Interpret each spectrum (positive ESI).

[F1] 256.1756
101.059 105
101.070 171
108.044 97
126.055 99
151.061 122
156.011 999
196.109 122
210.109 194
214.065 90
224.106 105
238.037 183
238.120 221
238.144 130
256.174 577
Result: Tentative composition C10H26NO6+. This ion alone may not settle the call. Eluted at 1.8 min.

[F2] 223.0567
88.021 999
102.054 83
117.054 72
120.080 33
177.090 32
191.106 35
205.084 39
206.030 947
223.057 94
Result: Tentatively 2-amino-4-(dimethylcarbamothioylsulfanyl)butanoic acid, CN(C)C(=S)SCCC(N)C(=O)O (C7H14N2O2S2, [M+H]+). Eluted at 1.6 min.
Annotated peaks: 88.021: C3H6NS+ loss of C4H9NO2S; 102.054: C4H8NO2+ loss of C3H7NS2; 206.030: C7H12NO2S2+ loss of NH3; 223.057: C7H15N2O2S2+ precursor
Chance of each structure for C7H14N2O2S2 [M+H]+: 2-amino-4-(dimethylcarbamothioylsulfanyl)butanoic acid, CN(C)C(=S)SCCC(N)C(=O)O (0.53); other (0.47)

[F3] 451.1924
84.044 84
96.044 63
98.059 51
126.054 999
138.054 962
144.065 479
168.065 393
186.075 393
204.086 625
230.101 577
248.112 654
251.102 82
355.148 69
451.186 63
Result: Tentative composition C18H31N2O11+. Eluted at 1.4 min.
Annotated peaks: 84.044: C4H6NO+; 96.044: C5H6NO+; 98.059: C5H8NO+; 126.054: C6H8NO2+; 138.054: C7H8NO2+; 144.065: C6H10NO3+; 168.065: C8H10NO3+; 186.075: C8H12NO4+; 204.086: C8H14NO5+; 230.101: C10H16NO5+; 248.112: C10H18NO6+; 355.148: C16H23N2O7+ loss of C2H8O4; 451.186: C18H31N2O11+ precursor

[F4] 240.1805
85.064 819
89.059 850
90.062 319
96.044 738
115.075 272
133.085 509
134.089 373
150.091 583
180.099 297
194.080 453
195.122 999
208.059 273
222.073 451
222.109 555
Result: The ion is C10H26NO5+. This scan alone may not settle the call. Eluted at 1.5 min.

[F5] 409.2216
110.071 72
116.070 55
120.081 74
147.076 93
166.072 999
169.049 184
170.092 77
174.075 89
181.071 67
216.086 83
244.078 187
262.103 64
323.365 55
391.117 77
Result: By mass alone: 174.075 C7H12NO4+, 170.092 C7H12N3O2+, 169.049 C8H9O4+, 166.072 C6H8N5O+, 147.076 C5H11N2O3+, 120.081 C8H10N+, 116.070 C5H10NO2+, 110.071 C5H8N3+. Eluted at 1.7 min.

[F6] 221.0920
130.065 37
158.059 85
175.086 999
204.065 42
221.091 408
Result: Tentatively Oxindolylalanine, NC(CC1C(=O)Nc2ccccc21)C(=O)O (C11H12N2O3, [M+H]+). Eluted at 1.4 min.
Annotated peaks: 158.059: C10H8NO+ loss of CH5NO2; 175.086: C10H11N2O+ loss of CH2O2; 204.065: C11H10NO3+ loss of NH3; 221.091: C11H13N2O3+ precursor
Chance of each structure for C11H12N2O3 [M+H]+: Oxindolylalanine, NC(CC1C(=O)Nc2ccccc21)C(=O)O (0.63); O=C(O)C1CC2c3ccccc3NOC2N1 (0.04); 2-(3-amino-2-oxo-3,4-dihydro-1H-quinolin-4-yl)acetic acid, NC1C(=O)Nc2ccccc2C1CC(=O)O (0.04); O=C(O)C1CC2(O)c3ccccc3NC2N1 (0.03); other (0.26)

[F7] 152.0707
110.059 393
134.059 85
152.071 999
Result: [M+H]+ of C8H9NO2, probably Acetaminophen, CC(=O)Nc1ccc(O)cc1. Eluted at 1.4 min.
Annotated peaks: 110.059: C6H8NO+ loss of C2H2O; 134.059: C8H8NO+ loss of H2O; 152.071: C8H10NO2+ precursor
Chance of each structure for C8H9NO2 [M+H]+: Acetaminophen, CC(=O)Nc1ccc(O)cc1 (0.89); other (0.11)

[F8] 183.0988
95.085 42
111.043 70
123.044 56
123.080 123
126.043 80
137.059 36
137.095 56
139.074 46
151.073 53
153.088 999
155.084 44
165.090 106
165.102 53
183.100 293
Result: Candidate ion formulas, none certain: C8H16NaO3+ (58% of fragment height). Mass differences fit CH2O to 153.088. By mass alone: 123.044 C7H7O2+, 111.043 C6H7O2+. Eluted at 1.5 min.

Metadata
Source given for the study: environmental samples
Acquired on: LTQ Orbitrap Elite
Study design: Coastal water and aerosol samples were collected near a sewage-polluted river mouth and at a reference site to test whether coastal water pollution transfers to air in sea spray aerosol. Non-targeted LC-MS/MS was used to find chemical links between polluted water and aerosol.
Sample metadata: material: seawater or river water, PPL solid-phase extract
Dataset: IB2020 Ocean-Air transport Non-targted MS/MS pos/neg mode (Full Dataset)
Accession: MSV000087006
